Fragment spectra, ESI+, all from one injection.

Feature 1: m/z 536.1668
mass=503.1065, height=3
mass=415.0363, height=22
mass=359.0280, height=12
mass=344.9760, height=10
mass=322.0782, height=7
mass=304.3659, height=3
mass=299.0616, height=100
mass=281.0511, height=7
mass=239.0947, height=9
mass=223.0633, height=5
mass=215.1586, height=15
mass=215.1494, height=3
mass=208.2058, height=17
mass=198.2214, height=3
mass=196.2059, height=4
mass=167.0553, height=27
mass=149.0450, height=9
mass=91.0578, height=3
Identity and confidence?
Reads as siloxane background ion. tR 1610 s.

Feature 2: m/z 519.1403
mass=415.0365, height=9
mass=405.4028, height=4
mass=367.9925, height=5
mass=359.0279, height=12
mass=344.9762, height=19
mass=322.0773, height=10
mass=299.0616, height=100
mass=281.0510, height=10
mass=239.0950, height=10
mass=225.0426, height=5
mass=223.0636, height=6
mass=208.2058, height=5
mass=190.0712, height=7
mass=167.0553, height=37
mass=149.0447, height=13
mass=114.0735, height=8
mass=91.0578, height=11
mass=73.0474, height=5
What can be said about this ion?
Reads as siloxane background ion. tR 1607 s.

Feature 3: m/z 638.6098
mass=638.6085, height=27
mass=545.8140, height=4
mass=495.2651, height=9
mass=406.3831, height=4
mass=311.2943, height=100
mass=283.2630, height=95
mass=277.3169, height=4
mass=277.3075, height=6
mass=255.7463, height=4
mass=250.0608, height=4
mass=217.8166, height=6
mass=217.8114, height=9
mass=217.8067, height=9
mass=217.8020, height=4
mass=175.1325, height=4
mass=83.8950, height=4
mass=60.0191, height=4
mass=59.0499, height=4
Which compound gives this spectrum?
Best ion formula, uncertain: C40H80NO4+. tR 1609 s.
Annotated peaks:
  283.2630 C18H35O2+
  311.2943 C20H39O2+
  638.6085 C40H80NO4+ (precursor)

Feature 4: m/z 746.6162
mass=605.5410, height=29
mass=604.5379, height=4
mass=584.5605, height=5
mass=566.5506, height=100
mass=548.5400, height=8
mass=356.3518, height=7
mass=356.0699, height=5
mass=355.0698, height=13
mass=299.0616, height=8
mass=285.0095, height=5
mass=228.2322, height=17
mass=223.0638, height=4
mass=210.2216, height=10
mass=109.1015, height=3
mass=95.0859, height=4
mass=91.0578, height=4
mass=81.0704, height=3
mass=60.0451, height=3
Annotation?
A weak lead: HexCer 36:0;O3, C42H83NO9, [M+H]+. tR 1602 s.
Annotated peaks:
  210.2216 C14H28N+
  228.2322 C14H30NO+
  356.3518 C22H46NO2+
  548.5400 C36H70NO2+
  566.5506 C36H72NO3+
  584.5605 C36H74NO4+

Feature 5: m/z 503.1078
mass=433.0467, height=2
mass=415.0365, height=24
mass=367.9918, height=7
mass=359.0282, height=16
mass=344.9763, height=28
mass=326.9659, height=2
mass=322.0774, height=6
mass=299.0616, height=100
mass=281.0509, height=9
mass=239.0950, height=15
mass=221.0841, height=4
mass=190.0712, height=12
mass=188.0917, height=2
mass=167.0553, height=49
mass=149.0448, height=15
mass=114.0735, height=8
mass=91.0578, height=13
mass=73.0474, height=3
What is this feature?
Reads as siloxane background ion. tR 1604 s.

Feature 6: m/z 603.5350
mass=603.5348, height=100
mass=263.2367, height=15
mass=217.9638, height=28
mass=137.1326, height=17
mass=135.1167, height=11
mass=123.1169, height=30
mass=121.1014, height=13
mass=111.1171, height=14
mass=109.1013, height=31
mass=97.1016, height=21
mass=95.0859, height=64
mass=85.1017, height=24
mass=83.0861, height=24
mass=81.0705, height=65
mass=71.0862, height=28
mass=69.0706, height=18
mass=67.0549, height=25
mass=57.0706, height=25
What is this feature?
Likely formula C39H72O5 ([M+H-H2O]+, ion C39H71O4+). Class: Glycerolipids. tR 1605 s.
Annotated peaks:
  57.0706 C4H9+
  67.0549 C5H7+
  69.0706 C5H9+
  71.0862 C5H11+
  81.0705 C6H9+
  83.0861 C6H11+
  85.1017 C6H13+
  95.0859 C7H11+
  97.1016 C7H13+
  109.1013 C8H13+
  111.1171 C8H15+
  121.1014 C9H13+
  123.1169 C9H15+
  135.1167 C10H15+
  137.1326 C10H17+
  263.2367 C18H31O+
  603.5348 C39H71O4+ (precursor)

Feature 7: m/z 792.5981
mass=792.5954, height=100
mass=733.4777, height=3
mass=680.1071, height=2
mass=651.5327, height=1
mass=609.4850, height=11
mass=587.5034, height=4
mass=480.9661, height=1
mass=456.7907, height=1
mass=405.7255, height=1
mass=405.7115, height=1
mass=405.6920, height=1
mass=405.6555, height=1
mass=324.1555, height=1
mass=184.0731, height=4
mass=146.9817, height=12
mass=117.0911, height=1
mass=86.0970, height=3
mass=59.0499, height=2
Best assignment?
Fragments with one fitting formula: 86.0970 C5H12N+, 59.0499 C3H7O+. No confident formula. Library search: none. tR 1602 s.

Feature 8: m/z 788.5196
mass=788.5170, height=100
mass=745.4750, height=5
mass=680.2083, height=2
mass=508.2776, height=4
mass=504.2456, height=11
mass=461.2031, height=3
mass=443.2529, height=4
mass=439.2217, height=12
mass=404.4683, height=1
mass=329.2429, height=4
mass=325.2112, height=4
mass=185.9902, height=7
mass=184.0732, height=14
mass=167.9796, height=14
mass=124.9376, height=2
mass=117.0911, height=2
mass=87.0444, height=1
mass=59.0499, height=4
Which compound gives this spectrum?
Best ion formula, uncertain: C43H76NNaO8P+. tR 1609 s.
Annotated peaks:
  59.0499 C3H7O+
  87.0444 C4H7O2+
  117.0911 C6H13O2+
  439.2217 C21H37NaO6P+
  443.2529 C21H41NaO6P+
  788.5170 C43H76NNaO8P+ (precursor)

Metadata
Organism: Euploea core
Acquired on: Q Exactive
Study design: Untargeted metabolomics of a gut segment (midgut, MG1) from the butterfly Euploea core.
Project: Euploeacore ECMG1gutsegment untargeted mzxml
